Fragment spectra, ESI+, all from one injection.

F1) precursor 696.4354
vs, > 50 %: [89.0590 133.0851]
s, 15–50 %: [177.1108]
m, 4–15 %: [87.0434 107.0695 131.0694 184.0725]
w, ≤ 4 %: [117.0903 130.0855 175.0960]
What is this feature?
[M+NH4]+ of C30H62O16, probably HO-PEG15-OH, OCCOCCOCCOCCOCCOCCOCCOCCOCCOCCOCCOCCOCCOCCOCCO. Class: Organooxygen compounds. Confidence 0.89. Elutes at 4.4 min.
Possible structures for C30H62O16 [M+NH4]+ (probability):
HO-PEG15-OH, OCCOCCOCCOCCOCCOCCOCCOCCOCCOCCOCCOCCOCCOCCOCCO, p=89%
not listed, p=11%

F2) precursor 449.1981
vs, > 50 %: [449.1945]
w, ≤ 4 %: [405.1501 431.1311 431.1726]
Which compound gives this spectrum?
Composition C18H34NaO11+; not identified further. This ion alone may not settle the call. Elutes at 4.7 min.

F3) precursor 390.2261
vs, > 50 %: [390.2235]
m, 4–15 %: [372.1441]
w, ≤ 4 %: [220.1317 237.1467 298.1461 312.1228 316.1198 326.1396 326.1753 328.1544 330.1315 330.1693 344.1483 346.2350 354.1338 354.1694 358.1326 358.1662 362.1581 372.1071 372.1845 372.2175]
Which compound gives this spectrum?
Reads as calcium adduct ion (CaC16H36N3O5+). Confidence 0.53. Elutes at 4.5 min.

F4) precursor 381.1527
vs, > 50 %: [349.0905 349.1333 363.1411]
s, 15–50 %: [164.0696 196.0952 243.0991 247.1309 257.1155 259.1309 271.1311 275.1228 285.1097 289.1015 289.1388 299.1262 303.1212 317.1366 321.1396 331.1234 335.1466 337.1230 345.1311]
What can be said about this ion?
Losses from the precursor: H2O to 363.1411, 2 H2O to 345.1311, CH2O2 to 335.1466, CH2O2 + H2O to 317.1366. No confident formula. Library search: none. Elutes at 4.7 min.

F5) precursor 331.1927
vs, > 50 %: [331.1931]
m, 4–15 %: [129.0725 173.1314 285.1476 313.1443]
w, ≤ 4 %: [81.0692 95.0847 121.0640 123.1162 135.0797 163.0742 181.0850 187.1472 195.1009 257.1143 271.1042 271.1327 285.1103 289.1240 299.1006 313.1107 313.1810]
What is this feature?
Losses from the precursor: H2O to 313.1810. By mass alone: 173.1314 C13H17+, 123.1162 C9H15+, 95.0847 C7H11+. No confident formula. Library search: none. Elutes at 4.6 min.

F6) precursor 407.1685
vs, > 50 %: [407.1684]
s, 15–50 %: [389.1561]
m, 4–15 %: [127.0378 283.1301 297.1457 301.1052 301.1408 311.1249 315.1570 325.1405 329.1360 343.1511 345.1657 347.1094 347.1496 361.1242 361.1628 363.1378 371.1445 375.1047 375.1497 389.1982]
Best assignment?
Losses from the precursor: H2O to 389.1561, CH2O2 to 361.1628, C2H6O to 361.1242, CH2O2 + H2O to 343.1511. Ion C21H27O8+, likely [M+H]+ of C21H26O8; structure open. Confidence 0.85. Elutes at 5.0 min.

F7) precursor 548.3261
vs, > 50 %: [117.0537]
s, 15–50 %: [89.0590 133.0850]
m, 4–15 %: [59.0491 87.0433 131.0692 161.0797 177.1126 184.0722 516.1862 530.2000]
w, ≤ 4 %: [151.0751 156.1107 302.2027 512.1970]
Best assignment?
[M+NH4]+ of C23H46O13, probably COC(=O)COCCOCCOCCOCCOCCOCCOCCOCCOCCOCCO. Class: Carboxylic acids and derivatives. Confidence 0.71. Elutes at 4.5 min.
Possible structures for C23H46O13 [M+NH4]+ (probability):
COC(=O)COCCOCCOCCOCCOCCOCCOCCOCCOCCOCCO, p=71%
O=C(O)CCOCCOCCOCCOCCOCCOCCOCCOCCOCCOCCO, p=4%
not listed, p=25%

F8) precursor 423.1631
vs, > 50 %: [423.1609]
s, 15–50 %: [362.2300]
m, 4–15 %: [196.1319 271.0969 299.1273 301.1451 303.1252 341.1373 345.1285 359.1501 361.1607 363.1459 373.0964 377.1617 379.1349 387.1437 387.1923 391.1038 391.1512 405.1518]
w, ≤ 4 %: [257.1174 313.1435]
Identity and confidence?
Losses from the precursor: H2O to 405.1518. Ion formula probably C21H27O9+. Elutes at 4.7 min.

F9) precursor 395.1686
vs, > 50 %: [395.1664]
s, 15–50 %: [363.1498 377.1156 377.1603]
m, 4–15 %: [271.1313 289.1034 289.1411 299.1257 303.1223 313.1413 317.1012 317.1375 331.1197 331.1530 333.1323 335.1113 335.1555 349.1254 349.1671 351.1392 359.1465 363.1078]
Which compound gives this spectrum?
Losses from the precursor: 2 H2O to 359.1465, C2H6O to 349.1254. Ion C20H27O8+, likely [M+H]+ of C20H26O8; structure open. Elutes at 4.7 min.

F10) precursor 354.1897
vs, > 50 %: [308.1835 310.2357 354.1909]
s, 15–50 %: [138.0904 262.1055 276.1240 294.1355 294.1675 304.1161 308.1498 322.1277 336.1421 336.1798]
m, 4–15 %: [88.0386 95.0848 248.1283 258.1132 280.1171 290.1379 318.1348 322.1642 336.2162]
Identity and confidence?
Losses from the precursor: CH2O2 to 308.1835, C2H4O2 to 294.1675. By mass alone: 138.0904 C8H12NO+, 95.0848 C7H11+, 88.0386 C3H6NO2+. No confident formula. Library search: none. Elutes at 4.6 min.

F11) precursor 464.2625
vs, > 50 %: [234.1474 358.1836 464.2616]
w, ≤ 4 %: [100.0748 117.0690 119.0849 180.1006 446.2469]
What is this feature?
Ion formula probably C25H38NO7+. Confidence 0.54. Elutes at 4.6 min.

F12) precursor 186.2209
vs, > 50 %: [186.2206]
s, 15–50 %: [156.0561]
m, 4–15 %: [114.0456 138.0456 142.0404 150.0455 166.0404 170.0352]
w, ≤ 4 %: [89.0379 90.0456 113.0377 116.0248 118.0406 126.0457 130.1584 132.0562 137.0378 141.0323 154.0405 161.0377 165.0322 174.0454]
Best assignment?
Composition C12H28N+; not identified further. This scan alone may not settle the call. Elutes at 4.8 min.

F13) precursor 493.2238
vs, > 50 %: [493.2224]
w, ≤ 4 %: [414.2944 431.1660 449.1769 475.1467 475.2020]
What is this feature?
Ion formula probably C20H38NaO12+. This ion alone may not settle the call. Elutes at 4.9 min.

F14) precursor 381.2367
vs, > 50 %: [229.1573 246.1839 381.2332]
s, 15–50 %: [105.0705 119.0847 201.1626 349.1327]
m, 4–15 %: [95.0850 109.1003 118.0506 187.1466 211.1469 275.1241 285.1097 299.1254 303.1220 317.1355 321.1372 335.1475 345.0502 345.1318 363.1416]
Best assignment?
By mass alone: 119.0847 C9H11+, 109.1003 C8H13+, 95.0850 C7H11+. No confident formula. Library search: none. Elutes at 4.7 min.

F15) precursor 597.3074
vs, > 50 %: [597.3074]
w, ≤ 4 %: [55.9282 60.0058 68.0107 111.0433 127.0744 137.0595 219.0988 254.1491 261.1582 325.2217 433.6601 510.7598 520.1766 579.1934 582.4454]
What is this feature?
Composition C25H50NaO14+; not identified further. This ion alone may not settle the call. Elutes at 4.6 min.

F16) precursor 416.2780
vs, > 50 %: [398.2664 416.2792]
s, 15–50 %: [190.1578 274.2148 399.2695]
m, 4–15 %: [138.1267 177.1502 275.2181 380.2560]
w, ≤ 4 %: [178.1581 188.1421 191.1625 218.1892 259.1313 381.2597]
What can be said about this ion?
Losses from the precursor: H2O to 398.2664, 2 H2O to 380.2560. By mass alone: 138.1267 C9H16N+. No confident formula. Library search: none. Elutes at 4.6 min.

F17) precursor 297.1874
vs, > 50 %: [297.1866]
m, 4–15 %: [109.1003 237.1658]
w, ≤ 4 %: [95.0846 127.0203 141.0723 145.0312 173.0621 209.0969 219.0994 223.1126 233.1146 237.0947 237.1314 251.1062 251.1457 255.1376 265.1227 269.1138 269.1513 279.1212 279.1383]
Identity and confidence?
Losses from the precursor: C2H6O to 251.1457, C2H4O2 to 237.1658. By mass alone: 109.1003 C8H13+, 95.0846 C7H11+. Ranked ion formulas (unconfirmed): C17H29O2S+, score 0.11. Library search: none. Elutes at 4.5 min.

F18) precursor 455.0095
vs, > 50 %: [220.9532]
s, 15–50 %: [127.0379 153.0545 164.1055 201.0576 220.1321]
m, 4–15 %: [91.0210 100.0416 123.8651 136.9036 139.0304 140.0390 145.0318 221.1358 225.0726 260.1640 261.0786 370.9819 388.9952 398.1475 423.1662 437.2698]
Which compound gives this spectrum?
By mass alone: 164.1055 C10H14NO+, 127.0379 C6H7O3+. No confident formula. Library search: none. Elutes at 4.5 min.

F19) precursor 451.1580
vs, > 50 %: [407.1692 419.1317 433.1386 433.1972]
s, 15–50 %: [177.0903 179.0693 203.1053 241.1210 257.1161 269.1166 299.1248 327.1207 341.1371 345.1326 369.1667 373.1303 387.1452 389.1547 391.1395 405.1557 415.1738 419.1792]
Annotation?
No confident formula. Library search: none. Elutes at 4.8 min.

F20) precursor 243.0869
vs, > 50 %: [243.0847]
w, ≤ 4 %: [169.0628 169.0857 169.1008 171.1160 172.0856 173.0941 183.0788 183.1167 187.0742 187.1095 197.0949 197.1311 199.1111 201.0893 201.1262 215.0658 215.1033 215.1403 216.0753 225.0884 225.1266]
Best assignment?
Losses from the precursor: HCN to 216.0753. Composition C12H11N4O2+; not identified further. This scan alone may not settle the call. Elutes at 4.6 min.

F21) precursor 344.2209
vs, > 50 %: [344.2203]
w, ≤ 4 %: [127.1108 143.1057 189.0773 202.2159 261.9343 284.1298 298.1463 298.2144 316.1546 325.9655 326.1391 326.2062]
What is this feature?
Losses from the precursor: CH2O2 to 298.2144. By mass alone: 143.1057 C8H15O2+, 127.1108 C8H15O+. No confident formula. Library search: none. Elutes at 4.9 min.

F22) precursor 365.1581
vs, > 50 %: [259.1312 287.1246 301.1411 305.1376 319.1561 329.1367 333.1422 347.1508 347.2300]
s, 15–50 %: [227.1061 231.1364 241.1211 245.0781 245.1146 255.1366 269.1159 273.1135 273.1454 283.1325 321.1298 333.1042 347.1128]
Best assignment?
Losses from the precursor: 2 H2O to 329.1367, CH2O2 + H2O to 301.1411. No confident formula. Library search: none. Elutes at 4.8 min.

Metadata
Source given for the study: environmental samples
Mass spectrometer: LTQ Orbitrap Elite
Material: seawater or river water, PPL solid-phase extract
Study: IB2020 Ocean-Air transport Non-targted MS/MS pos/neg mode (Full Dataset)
